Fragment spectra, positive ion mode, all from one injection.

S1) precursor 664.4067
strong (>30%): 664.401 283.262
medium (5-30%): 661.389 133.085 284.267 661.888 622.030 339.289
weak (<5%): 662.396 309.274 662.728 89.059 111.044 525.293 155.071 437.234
Low-mass fragments fit 155.071 C8H11O3+, 89.059 C4H9O2+. Retention time: 7.5 min.

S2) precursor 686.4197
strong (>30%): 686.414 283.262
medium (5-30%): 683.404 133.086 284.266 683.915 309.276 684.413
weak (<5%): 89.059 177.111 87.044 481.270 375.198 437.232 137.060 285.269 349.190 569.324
Low-mass fragments fit 89.059 C4H9O2+, 87.044 C4H7O2+. Retention time: 7.5 min.

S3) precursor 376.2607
strong (>30%): 376.258 [C21H34N3O3+ precursor] 302.186 [C17H24N3O2+ (C4H10O lost)] 292.201 [C16H26N3O2+ (C5H8O lost)]
medium (5-30%): 209.131 293.187 [C16H25N2O3+ (C5H9N lost)] 275.171 218.129 [C12H16N3O+ (C9H18O2 lost)] 358.251 [C21H32N3O2+ (H2O lost)] 208.144 [C11H18N3O+ (C10H16O2 lost)] 125.072 [C6H9N2O+]
weak (<5%): 274.190 [C16H24N3O+ (C5H10O2 lost)]
[M+H]+ of C21H33N3O3; best candidate, uncertain: CC(C)(C)C(=O)Nc1cc(NC(=O)C(C)(C)C)cc(NC(=O)C(C)(C)C)c1. Class: Benzene and substituted derivatives. (p = 0.69). Retention time: 5.6 min.
Possible structures for C21H33N3O3 [M+H]+ (probability): CC(C)(C)C(=O)Nc1cc(NC(=O)C(C)(C)C)cc(NC(=O)C(C)(C)C)c1: 69%; other: 31%

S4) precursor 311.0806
strong (>30%): 156.076 [C6H10N3O2+ from *Nc1cc(OC)nc(OC)n1] 156.011 [C6H6NO2S+ from *S(=O)(=O)c1ccc(N)cc1] 108.044 [C6H6NO+]
medium (5-30%): 311.081 [C12H15N4O4S+ precursor] 92.050 [C6H6N+ from *c1ccc(N)cc1] 245.102 [C12H13N4O2+ (H2O2S lost)] 218.022 [C6H8N3O4S+ from *S(=O)(=O)Nc1cc(OC)nc(OC)n1] 154.061 [C6H8N3O2+ from *Nc1cc(OC)nc(OC)n1] 155.069 157.078 173.057
weak (<5%): 141.053 127.049 230.077 125.058 110.060 157.015 120.056
[M+H]+ of C12H14N4O4S, probably Sulfadimethoxine, COc1cc(NS(=O)(=O)c2ccc(N)cc2)nc(OC)n1. (p = 0.79). Retention time: 3.9 min.
Possible structures for C12H14N4O4S [M+H]+ (probability): Sulfadimethoxine, COc1cc(NS(=O)(=O)c2ccc(N)cc2)nc(OC)n1: 79%; sulphamoprine, COc1cc(OC)nc(NS(=O)(=O)c2ccc(N)cc2)n1: 9%; Sulfadoxine, COc1ncnc(NS(=O)(=O)c2ccc(N)cc2)c1OC: 5%; other: 7%

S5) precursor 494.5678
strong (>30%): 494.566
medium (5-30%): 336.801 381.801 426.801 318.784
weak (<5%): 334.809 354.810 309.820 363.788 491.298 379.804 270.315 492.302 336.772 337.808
Likely inorganic or metal-containing ion. This scan alone may not settle the call. (p = 0.73). Retention time: 10.5 min.

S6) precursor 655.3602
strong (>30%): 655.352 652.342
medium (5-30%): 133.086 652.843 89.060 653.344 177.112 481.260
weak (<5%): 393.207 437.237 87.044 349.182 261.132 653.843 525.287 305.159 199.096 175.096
Low-mass fragments fit 89.060 C4H9O2+, 87.044 C4H7O2+. Possible markers: 89.060 (polyethylene glycol unit). Retention time: 3.9 min.

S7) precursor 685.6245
strong (>30%): 386.342 [C26H44NO+] 384.327 [C26H42NO+] 387.343
medium (5-30%): 403.369 [C26H47N2O+] 667.614 [C44H79N2O2+ (H2O lost)] 401.354 [C26H45N2O+] 385.332 668.617 [C44H80N2O2+•] 105.069 [C8H9+] 402.359 404.373
weak (<5%): 355.297 [C20H39N2O3+] 388.346 669.627 145.102 403.325 356.311 569.328
Ion formula probably C44H81N2O3+. (p = 0.59). Retention time: 10.6 min.
Possible structures for C44H80N2O3 [M+H]+ (probability): CCCCCCCCCCCCCCCCCC(=O)NCc1cccc(CNC(=O)CCCCCCCCCCC(O)CCCCCC)c1: 26%; other: 74%

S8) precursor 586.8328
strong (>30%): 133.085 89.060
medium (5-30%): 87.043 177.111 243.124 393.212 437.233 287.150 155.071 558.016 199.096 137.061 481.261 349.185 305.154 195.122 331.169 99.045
Low-mass fragments fit 155.071 C8H11O3+, 137.061 C8H9O2+, 99.045 C5H7O2+, 89.060 C4H9O2+, 87.043 C4H7O2+. Possible markers: 89.060 (polyethylene glycol unit). Retention time: 3.8 min.

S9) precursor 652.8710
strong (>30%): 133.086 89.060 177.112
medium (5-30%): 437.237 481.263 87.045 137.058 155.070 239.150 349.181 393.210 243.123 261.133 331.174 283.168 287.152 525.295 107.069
Low-mass fragments fit 89.060 C4H9O2+, 87.045 C4H7O2+. Possible markers: 89.060 (polyethylene glycol unit). Retention time: 3.9 min.

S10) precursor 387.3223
strong (>30%): 115.086 [C5H11N2O+] 116.071 [C5H10NO2+]
medium (5-30%): 70.066 352.284 [C21H38NO3+ (H2O + NH3 lost)] 370.299 351.300 [C21H39N2O2+ (2 H2O lost)] 369.316 133.096 387.324 [C21H43N2O4+ precursor] 113.069 141.068 237.216 333.290 [C21H37N2O+ (3 H2O lost)] 135.116 [C10H15+] 159.080 [C11H11O+] 353.290 98.061 [C5H8NO+]
weak (<5%): 117.074
Tentatively 3-hydroxyhexadecanoyl ornithine, CCCCCCCCCCCCCC(O)CC(=O)NC(CCCN)C(=O)O or a related isomer (C21H42N2O4, [M+H]+). (p = 0.60). Retention time: 5.8 min.
Possible structures for C21H42N2O4 [M+H]+ (probability): 3-hydroxyhexadecanoyl ornithine, CCCCCCCCCCCCCC(O)CC(=O)NC(CCCN)C(=O)O: 60%; other: 40%

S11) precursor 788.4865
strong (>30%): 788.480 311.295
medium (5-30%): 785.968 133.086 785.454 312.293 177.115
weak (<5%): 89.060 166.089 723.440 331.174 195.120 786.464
Low-mass fragments fit 133.086 C6H13O3+, 89.060 C4H9O2+. Possible markers: 133.086 (polyethylene glycol unit). Retention time: 8.0 min.

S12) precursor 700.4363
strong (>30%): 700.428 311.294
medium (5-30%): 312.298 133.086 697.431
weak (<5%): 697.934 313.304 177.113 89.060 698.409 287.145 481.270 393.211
Low-mass fragments fit 133.086 C6H13O3+, 89.060 C4H9O2+. Possible markers: 133.086 (polyethylene glycol unit). Retention time: 8.1 min.

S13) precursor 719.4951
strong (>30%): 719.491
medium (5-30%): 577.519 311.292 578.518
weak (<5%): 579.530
Tentatively CCCCCCCCCCCCCCCC(=O)OCCOCCOCCOCCOCCOCCOCCOCCOCCOCCO or a related isomer (C36H72O12, [M+Na]+). Another ion of the same compound would help confirm this. (p = 0.59). Retention time: 8.3 min.

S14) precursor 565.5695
strong (>30%): 310.310 [C20H40NO+] 282.279 [C18H36NO+]
medium (5-30%): 299.304 [C18H39N2O+] 327.335 [C20H43N2O+] 311.317 283.280 309.327 [C20H41N2+] 565.565 [C36H73N2O2+ precursor] 281.293 [C18H37N2+] 328.341
weak (<5%): 312.317 300.301
Likely N-[2-(hexadecanoylamino)ethyl]octadecanamide, CCCCCCCCCCCCCCCCCC(=O)NCCNC(=O)CCCCCCCCCCCCCCC or a close isomer (C36H72N2O2, [M+H]+). Class: Fatty Acyls. (p = 0.73). Retention time: 9.3 min.
Possible structures for C36H72N2O2 [M+H]+ (probability): N-[2-(hexadecanoylamino)ethyl]octadecanamide, CCCCCCCCCCCCCCCCCC(=O)NCCNC(=O)CCCCCCCCCCCCCCC: 73%; other: 27%

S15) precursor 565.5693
strong (>30%): 310.311 [C20H40NO+] 282.278 [C18H36NO+]
medium (5-30%): 299.306 [C18H39N2O+] 327.338 [C20H43N2O+] 283.281 281.294 [C18H37N2+] 565.565 [C36H73N2O2+ precursor] 309.326 [C20H41N2+] 328.339 311.306 [C19H39N2O+] 300.315 312.323
Likely N-[2-(hexadecanoylamino)ethyl]octadecanamide, CCCCCCCCCCCCCCCCCC(=O)NCCNC(=O)CCCCCCCCCCCCCCC or a close isomer (C36H72N2O2, [M+H]+). (p = 0.73). Retention time: 9.2 min.
Possible structures for C36H72N2O2 [M+H]+ (probability): N-[2-(hexadecanoylamino)ethyl]octadecanamide, CCCCCCCCCCCCCCCCCC(=O)NCCNC(=O)CCCCCCCCCCCCCCC: 73%; other: 27%

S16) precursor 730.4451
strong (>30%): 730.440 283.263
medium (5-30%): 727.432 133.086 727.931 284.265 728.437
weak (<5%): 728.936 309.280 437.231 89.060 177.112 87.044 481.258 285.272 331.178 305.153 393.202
Low-mass fragments fit 133.086 C6H13O3+, 89.060 C4H9O2+. Possible markers: 133.086 (polyethylene glycol unit). Retention time: 7.5 min.

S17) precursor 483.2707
strong (>30%): 311.257 [C19H35O3+ (C3H9O6P lost)]
medium (5-30%): 312.263 155.011 [C3H8O5P+] 98.984 [H4O4P+] 173.020 [C3H10O6P+] 163.148 [C12H19+]
weak (<5%): 121.102 [C9H13+] 83.088 81.071 247.058 97.101 237.236
Tentatively the lipid LPG 16:1 (C22H43O9P, [M+H]+). (p = 0.52). Retention time: 6.2 min.

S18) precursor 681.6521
strong (>30%): 645.628 [C42H81N2O2+ (2 H2O lost)] 381.383 [C24H49N2O+] 646.632
medium (5-30%): 382.388 364.356 [C24H46NO+] 100.111 [C6H14N+] 663.641 [C42H83N2O3+ (H2O lost)] 365.361 647.631 664.639 681.644 [C42H85N2O4+ precursor]
weak (<5%): 645.533
Tentatively CCCCCCC(O)CCCCCCCCCCC(=O)NCCCCCCNC(=O)CCCCCCCCCCC(O)CCCCCC or a related isomer (C42H84N2O4, [M+H]+). (p = 0.51). Retention time: 9.1 min.
Possible structures for C42H84N2O4 [M+H]+ (probability): CCCCCCC(O)CCCCCCCCCCC(=O)NCCCCCCNC(=O)CCCCCCCCCCC(O)CCCCCC: 51%; CCCCCCCCC(O)CCCCCCCCC(=O)NCCCCCCNC(=O)CCCCCCCCC(O)CCCCCCCC: 4%; other: 45%

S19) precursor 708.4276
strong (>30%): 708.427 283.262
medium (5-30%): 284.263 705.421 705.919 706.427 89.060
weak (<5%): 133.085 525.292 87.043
Low-mass fragments fit 89.060 C4H9O2+, 87.043 C4H7O2+. Possible markers: 89.060 (polyethylene glycol unit). Retention time: 7.4 min.

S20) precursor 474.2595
strong (>30%): 431.216 [C19H37NaO7P+ (C2H5N lost)] 311.258 [C19H35O3+ (C2H7NNaO4P lost)] 447.181
medium (5-30%): 432.219 474.260 [C21H42NNaO7P+ precursor] 448.183 312.260 413.208 [C19H35NaO6P+ (C2H7NO lost)] 195.002 [C3H9NaO6P+] 120.967
weak (<5%): 465.187 351.251 [C19H36NaO4+ (C2H6NO3P lost)] 190.963 433.220 429.173 246.991 228.973 109.099
Tentatively the lipid LPE 16:1 (C21H42NO7P, [M+Na]+). (p = 0.53). Retention time: 6.1 min.

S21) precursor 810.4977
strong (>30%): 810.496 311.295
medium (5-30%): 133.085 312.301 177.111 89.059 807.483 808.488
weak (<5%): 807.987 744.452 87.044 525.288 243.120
Low-mass fragments fit 89.059 C4H9O2+, 87.044 C4H7O2+. Retention time: 8.0 min.

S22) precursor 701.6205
strong (>30%): 384.326 [C26H42NO+] 401.353 [C26H45N2O+] 665.596 [C44H77N2O2+ (2 H2O lost)]
medium (5-30%): 385.330 666.603 [C44H78N2O2+•] 402.356 699.478 699.977 355.301 [C25H39O+]
weak (<5%): 131.086 [C10H11+] 386.338 667.603 698.469 367.301 698.965 105.072 356.304 403.366
Ion formula probably C44H81N2O4+. (p = 0.67). Retention time: 9.1 min.
Possible structures for C44H80N2O4 [M+H]+ (probability): CCCCCCC(O)CCCCCCCCCCC(=O)NCc1cccc(CNC(=O)CCCCCCCCCCC(O)CCCCCC)c1: 28%; CCCCCCC(O)CCCCCCCCCCC(=O)NCc1ccc(CNC(=O)CCCCCCCCCCC(O)CCCCCC)cc1: 17%; CCCCCCCC(O)CCCCCCCCCC(=O)NCc1cccc(CNC(=O)CCCCCCCCCC(O)CCCCCCC)c1: 3%; other: 52%

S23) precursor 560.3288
strong (>30%): 133.083 89.061 543.302 [C24H47O13+ (NH3 lost)] 111.044 [C6H7O2+] 155.070 [C8H11O3+] 99.045 [C5H7O2+] 305.163 [C17H23NO4+•]
Ion formula C24H50NO13+; adduct and structure open. (p = 0.99). Retention time: 3.2 min.

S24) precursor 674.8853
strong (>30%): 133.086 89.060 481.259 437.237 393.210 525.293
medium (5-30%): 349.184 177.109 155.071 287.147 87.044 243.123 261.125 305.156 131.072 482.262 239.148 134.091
Low-mass fragments fit 155.071 C8H11O3+, 89.060 C4H9O2+, 87.044 C4H7O2+. Possible markers: 89.060 (polyethylene glycol unit). Retention time: 3.9 min.

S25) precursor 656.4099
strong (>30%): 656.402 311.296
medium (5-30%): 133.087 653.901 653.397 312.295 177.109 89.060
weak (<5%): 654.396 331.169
Low-mass fragments fit 133.087 C6H13O3+, 89.060 C4H9O2+. Possible markers: 133.087 (polyethylene glycol unit). Retention time: 8.1 min.

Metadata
Organism: Leptospira
Instrument: maXis
Strain: Manilae
Medium: minimal medium
Method: C18 LC-MS/MS positive mode, maXis
Title: Leptospira-media-test
